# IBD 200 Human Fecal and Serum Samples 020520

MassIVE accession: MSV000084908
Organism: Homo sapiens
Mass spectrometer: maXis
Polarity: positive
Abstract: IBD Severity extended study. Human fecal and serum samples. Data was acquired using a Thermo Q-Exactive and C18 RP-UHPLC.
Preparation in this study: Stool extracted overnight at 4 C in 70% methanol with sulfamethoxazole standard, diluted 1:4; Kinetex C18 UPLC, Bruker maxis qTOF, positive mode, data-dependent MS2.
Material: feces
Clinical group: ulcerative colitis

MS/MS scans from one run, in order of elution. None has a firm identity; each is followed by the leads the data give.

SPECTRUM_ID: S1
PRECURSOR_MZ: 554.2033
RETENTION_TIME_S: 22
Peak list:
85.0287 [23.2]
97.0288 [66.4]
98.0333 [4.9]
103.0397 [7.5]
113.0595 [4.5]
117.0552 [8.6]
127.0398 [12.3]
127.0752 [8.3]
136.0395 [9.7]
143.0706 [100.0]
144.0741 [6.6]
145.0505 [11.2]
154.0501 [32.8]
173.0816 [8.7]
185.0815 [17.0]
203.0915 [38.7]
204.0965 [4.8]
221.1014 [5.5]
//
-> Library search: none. Formula candidates: C22H36NO15+ 0.74. Assuming C22H36NO15+: assigned ions: 221.1014 C9H17O6+, 203.0915 C9H15O5+, 185.0815 C9H13O4+, 173.0816 C8H13O4+, 154.0501 C7H8NO3+, 145.0505 C6H9O4+, 143.0706 C7H11O3+, 136.0395 C7H6NO2+, 127.0752 C7H11O2+, 127.0398 C6H7O3+, 117.0552 C5H9O3+, 113.0595 C6H9O2+, 103.0397 C4H7O3+, 97.0288 C5H5O2+, 85.0287 C4H5O2+.

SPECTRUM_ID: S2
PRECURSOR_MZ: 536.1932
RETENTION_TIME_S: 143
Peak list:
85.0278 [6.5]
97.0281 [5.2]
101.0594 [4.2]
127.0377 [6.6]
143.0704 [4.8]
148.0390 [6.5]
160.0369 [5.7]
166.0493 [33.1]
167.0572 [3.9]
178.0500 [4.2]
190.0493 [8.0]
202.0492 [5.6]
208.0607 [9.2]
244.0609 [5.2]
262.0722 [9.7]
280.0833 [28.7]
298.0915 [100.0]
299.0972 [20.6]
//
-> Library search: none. Formula candidates: C22H34NO14+ 0.63. The first would be C22H30O14 as [M+NH4]+. Assuming C22H34NO14+: main product ions: 298.0915 C13H16NO7+, 280.0833 C13H14NO6+, 262.0722 C13H12NO5+, 244.0609 C13H10NO4+, 208.0607 C10H10NO4+, 202.0492 C11H8NO3+, 190.0493 C10H8NO3+, 178.0500 C9H8NO3+, 166.0493 C8H8NO3+, 143.0704 C7H11O3+, 101.0594 C5H9O2+, 97.0281 C5H5O2+, 85.0278 C4H5O2+.

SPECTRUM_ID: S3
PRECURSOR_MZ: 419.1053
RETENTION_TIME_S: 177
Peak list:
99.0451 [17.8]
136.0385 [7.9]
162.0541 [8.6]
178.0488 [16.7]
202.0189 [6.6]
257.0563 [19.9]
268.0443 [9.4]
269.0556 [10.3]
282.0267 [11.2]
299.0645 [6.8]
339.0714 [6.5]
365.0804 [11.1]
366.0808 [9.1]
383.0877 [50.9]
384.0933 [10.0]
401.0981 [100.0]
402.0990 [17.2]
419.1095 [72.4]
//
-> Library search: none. No confident formula. Mass differences fit H2O to 401.0981, 2 H2O to 383.0877, C6H10O5 to 257.0563. Low-mass fragments fit 99.0451 C5H7O2+.

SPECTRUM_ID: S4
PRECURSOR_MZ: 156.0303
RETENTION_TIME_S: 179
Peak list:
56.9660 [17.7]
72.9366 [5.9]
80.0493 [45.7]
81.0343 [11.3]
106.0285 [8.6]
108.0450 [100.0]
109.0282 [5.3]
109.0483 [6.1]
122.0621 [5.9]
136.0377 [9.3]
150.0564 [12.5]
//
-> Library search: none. No confident formula. Low-mass fragments fit 108.0450 C6H6NO+, 81.0343 C5H5O+, 80.0493 C5H6N+.

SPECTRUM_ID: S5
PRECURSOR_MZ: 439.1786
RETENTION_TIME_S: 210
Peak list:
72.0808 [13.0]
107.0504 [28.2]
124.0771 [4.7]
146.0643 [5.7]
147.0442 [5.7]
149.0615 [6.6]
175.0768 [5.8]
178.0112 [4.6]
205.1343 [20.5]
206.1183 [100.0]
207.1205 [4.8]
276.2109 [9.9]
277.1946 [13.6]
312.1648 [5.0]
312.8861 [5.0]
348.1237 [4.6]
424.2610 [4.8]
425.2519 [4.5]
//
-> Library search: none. No confident formula. Low-mass fragments fit 107.0504 C7H7O+, 72.0808 C4H10N+.

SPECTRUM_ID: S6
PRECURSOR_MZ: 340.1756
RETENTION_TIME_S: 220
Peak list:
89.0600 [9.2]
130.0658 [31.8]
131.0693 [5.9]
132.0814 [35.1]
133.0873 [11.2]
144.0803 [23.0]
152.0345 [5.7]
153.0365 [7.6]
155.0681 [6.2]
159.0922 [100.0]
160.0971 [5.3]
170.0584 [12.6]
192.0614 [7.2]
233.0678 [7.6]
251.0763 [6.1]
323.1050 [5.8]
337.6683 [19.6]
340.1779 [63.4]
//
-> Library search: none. No confident formula. Low-mass fragments fit 159.0922 C10H11N2+, 132.0814 C9H10N+, 130.0658 C9H8N+, 89.0600 C4H9O2+.

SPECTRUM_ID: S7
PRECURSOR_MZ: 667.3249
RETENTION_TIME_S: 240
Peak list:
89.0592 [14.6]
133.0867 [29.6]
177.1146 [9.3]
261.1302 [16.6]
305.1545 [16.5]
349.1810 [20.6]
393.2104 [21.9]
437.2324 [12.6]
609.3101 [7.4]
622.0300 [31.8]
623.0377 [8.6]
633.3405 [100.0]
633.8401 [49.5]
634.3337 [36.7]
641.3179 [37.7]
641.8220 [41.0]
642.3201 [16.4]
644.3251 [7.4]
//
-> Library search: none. No confident formula. Low-mass fragments fit 133.0867 C6H13O3+, 89.0592 C4H9O2+.

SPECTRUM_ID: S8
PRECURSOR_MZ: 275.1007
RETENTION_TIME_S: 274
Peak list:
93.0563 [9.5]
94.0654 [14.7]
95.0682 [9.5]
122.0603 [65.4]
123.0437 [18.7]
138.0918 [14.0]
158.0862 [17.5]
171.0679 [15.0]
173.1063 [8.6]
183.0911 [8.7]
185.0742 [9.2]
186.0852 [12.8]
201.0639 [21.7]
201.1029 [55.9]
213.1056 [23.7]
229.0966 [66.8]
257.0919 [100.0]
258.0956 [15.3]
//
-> Ion C14H15N2O4+, likely [M+H]+ of C14H14N2O4; structure open. Likely class: Pyridines and derivatives. Confidence 0.89.
Assigned peaks: 94.0654 C6H8N+; 122.0603 C7H8NO+; 123.0437 C7H7O2+; 138.0918 C8H12NO+; 171.0679 C11H9NO+•; 183.0911 C12H11N2+ (C2H4O4 lost); 201.1029 C12H13N2O+ (C2H2O3 lost); 229.0966 C13H13N2O2+ (CH2O2 lost); 257.0919 C14H13N2O3+ (H2O lost)
